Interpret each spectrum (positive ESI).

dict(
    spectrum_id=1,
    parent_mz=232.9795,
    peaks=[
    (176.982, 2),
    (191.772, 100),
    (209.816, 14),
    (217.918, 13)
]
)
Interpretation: Likely inorganic or metal-containing ion. A better scan would help confirm this. (p = 0.78). It comes off at 1542 s. CE 35.

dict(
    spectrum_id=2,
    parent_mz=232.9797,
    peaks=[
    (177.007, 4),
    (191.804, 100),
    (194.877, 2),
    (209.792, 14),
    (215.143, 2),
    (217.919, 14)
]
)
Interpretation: Likely inorganic or metal-containing ion. A better scan would help confirm this. (p = 0.78). It comes off at 1284 s. CE 35.

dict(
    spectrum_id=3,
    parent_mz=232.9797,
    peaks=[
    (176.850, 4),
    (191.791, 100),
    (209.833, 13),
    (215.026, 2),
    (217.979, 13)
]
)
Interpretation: Likely inorganic or metal-containing ion. A better scan would help confirm this. (p = 0.78). It comes off at 1491 s. CE 35.

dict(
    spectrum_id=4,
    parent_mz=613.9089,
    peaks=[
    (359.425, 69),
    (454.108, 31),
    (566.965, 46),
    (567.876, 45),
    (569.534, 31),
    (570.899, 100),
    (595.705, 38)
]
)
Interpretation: Likely inorganic or metal-containing ion. (p = 0.65) The spectrum may be mixed. It comes off at 1316 s. CE 35.

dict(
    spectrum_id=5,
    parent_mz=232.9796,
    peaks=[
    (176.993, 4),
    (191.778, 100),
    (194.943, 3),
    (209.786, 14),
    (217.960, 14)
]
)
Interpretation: Likely inorganic or metal-containing ion. (p = 0.65). It comes off at 1519 s. CE 35.

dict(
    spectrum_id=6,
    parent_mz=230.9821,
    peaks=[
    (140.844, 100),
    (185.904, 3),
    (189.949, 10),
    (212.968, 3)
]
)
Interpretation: Likely inorganic or metal-containing ion. (p = 0.65) The spectrum may be mixed. It comes off at 1223 s. CE 35.

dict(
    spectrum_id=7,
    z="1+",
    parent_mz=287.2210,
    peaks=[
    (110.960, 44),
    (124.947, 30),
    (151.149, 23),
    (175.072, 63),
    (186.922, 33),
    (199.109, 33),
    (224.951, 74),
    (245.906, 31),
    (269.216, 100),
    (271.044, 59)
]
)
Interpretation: Tentative composition C16H31O4+. Much of the strong signal is not assigned to this ion. It comes off at 1510 s. CE 35.

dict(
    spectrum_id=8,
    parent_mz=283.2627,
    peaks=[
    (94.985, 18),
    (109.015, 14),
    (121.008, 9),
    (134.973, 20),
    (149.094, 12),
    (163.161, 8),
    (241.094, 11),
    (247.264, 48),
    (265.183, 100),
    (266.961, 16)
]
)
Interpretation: Tentative composition C18H35O2+. Much of the strong signal is not assigned to this ion. It comes off at 1350 s. CE 35.

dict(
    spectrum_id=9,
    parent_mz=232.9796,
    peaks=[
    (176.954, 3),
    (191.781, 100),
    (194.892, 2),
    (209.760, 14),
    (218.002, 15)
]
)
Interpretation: Likely inorganic or metal-containing ion. (p = 0.80). It comes off at 1309 s. CE 35.

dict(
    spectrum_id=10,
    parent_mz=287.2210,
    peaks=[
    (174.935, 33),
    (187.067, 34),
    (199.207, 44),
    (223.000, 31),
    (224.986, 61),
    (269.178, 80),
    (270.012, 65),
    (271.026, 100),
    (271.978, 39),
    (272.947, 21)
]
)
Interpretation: Tentative composition C16H31O4+. Much of the strong signal is not assigned to this ion. It comes off at 1434 s. CE 35.

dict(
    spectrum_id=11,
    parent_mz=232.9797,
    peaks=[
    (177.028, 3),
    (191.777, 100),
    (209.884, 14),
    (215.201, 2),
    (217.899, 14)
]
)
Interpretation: Likely inorganic or metal-containing ion. (p = 0.80). It comes off at 1470 s. CE 35.

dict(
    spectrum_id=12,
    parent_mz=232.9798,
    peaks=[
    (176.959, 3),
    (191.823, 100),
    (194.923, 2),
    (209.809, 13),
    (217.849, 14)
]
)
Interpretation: Likely inorganic or metal-containing ion. A better scan would help confirm this. (p = 0.78). It comes off at 1438 s. CE 35.

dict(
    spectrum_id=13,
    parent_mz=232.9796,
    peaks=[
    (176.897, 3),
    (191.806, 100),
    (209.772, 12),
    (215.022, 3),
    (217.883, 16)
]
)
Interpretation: Likely inorganic or metal-containing ion. (p = 0.80). It comes off at 1391 s. CE 35.

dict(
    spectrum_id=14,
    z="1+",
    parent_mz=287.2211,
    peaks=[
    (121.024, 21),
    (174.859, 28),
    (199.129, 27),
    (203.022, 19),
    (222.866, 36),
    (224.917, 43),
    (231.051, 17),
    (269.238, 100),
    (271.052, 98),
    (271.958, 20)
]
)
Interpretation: No annotation. It comes off at 1562 s. CE 35.

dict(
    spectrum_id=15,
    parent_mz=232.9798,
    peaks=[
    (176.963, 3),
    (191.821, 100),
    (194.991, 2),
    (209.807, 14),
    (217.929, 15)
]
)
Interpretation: Likely inorganic or metal-containing ion. A better scan would help confirm this. (p = 0.78). It comes off at 1338 s. CE 35.

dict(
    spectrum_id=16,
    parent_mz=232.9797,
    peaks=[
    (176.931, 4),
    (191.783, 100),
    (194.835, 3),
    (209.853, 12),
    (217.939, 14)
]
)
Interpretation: Likely inorganic or metal-containing ion. A better scan would help confirm this. (p = 0.78). It comes off at 1361 s. CE 35.

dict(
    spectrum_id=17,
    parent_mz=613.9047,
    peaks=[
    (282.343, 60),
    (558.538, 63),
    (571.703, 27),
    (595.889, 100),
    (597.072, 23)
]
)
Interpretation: Likely inorganic or metal-containing ion. (p = 0.65) The spectrum may be mixed. It comes off at 1341 s. CE 35.

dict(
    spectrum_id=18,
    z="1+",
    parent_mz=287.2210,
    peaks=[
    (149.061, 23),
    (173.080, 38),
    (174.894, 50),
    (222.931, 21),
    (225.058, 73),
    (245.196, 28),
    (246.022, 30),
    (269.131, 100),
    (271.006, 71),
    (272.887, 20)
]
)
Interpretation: Tentative composition C16H31O4+. A better scan would help confirm this. Much of the strong signal is not assigned to this ion. It comes off at 1255 s. CE 35.

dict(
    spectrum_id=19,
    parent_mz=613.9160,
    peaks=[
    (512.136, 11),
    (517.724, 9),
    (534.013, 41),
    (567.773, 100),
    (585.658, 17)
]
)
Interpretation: Likely inorganic or metal-containing ion. (p = 0.65) The spectrum may be mixed. It comes off at 1345 s. CE 35.

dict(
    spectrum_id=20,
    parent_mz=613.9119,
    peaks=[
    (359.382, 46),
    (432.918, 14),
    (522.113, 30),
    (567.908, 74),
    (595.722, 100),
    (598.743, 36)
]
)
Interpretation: Likely inorganic or metal-containing ion. (p = 0.65) The spectrum may be mixed. It comes off at 1368 s. CE 35.

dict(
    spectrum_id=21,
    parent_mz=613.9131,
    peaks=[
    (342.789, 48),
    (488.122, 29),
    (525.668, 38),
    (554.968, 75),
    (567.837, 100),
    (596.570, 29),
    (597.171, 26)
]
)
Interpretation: Likely inorganic or metal-containing ion. (p = 0.65) The spectrum may be mixed. It comes off at 1226 s. CE 35.

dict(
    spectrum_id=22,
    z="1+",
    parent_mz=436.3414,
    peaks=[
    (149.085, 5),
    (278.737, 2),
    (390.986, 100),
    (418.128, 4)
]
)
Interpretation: Tentative composition C26H46NO4+. Much of the strong signal is not assigned to this ion. It comes off at 1327 s. CE 35.

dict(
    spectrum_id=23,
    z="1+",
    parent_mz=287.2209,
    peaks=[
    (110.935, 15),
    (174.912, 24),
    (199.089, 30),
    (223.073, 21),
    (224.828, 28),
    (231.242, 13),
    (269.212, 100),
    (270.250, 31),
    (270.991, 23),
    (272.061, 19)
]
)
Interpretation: Tentative composition C16H31O4+. Much of the strong signal is not assigned to this ion. It comes off at 1331 s. CE 35.

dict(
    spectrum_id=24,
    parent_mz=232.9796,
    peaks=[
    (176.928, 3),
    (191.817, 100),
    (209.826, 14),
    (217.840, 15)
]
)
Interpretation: Likely inorganic or metal-containing ion. A better scan would help confirm this. (p = 0.78). It comes off at 1415 s. CE 35.

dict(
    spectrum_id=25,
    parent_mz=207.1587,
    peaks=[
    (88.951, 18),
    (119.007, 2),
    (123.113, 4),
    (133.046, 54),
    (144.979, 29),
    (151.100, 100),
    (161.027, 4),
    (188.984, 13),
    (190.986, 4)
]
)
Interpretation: Tentative composition C10H23O4+. A better scan would help confirm this. Much of the strong signal is not assigned to this ion. It comes off at 1334 s. CE 35.

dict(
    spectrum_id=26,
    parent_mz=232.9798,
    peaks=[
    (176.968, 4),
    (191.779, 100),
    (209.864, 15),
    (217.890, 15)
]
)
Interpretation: Likely inorganic or metal-containing ion. (p = 0.80). It comes off at 1258 s. CE 35.

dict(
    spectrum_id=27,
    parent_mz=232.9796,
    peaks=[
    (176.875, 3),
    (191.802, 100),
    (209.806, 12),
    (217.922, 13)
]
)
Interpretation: Likely inorganic or metal-containing ion. (p = 0.80). It comes off at 1567 s. CE 35.

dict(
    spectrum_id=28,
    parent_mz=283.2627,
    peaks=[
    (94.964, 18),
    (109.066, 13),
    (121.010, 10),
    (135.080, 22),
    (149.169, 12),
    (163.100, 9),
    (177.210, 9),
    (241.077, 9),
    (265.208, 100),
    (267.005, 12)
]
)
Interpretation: Not annotated. It comes off at 1488 s. CE 35.

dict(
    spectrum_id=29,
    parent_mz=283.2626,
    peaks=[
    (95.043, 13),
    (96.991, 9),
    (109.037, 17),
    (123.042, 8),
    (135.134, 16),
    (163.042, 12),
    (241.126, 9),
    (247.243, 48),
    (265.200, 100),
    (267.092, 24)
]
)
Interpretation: Tentative composition C18H35O2+. Much of the strong signal is not assigned to this ion. It comes off at 1220 s. CE 35.

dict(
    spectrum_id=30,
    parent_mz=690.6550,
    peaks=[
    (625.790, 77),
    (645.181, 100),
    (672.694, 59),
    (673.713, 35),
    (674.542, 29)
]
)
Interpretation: Likely inorganic or metal-containing ion. (p = 0.65). It comes off at 1420 s. CE 35.

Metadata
Instrument: LTQ-FT (Thermo Fisher Scientific)
Sample: a blank or control run
Dataset: LC-MS analysis of parsley
